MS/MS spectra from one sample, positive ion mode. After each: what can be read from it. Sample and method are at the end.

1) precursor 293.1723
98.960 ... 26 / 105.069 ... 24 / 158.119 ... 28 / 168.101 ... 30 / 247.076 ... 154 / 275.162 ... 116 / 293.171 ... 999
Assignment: Losses from the precursor: H2O to 275.162. Fragments with one fitting formula: 105.069 C8H9+. Eluted at 3.2 min.

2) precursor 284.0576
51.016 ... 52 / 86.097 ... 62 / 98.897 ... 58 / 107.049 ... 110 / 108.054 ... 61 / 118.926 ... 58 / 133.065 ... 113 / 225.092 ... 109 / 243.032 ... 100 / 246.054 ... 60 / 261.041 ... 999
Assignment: Fragments with one fitting formula: 107.049 C7H7O+. Eluted at 3.2 min.

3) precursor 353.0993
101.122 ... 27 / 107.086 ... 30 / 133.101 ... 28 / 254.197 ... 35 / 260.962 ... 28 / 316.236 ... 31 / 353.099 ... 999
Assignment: Tentative composition C18H18NaO6+. This scan alone may not settle the call. Eluted at 3.4 min.

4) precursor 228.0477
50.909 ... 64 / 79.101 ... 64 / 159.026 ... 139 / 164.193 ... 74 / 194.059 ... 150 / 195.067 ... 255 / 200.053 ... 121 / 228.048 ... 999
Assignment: Composition C13H10NOS+; not identified further. This scan alone may not settle the call. Eluted at 5.6 min.

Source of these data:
Species: Rattus
MS platform: Q Exactive
Preparation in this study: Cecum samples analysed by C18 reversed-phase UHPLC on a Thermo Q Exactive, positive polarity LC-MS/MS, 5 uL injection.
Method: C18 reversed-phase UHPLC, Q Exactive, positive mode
Material: cecum
Study: SEED - Rat Cecum
Tags: SEED, CMI, rat, cecum
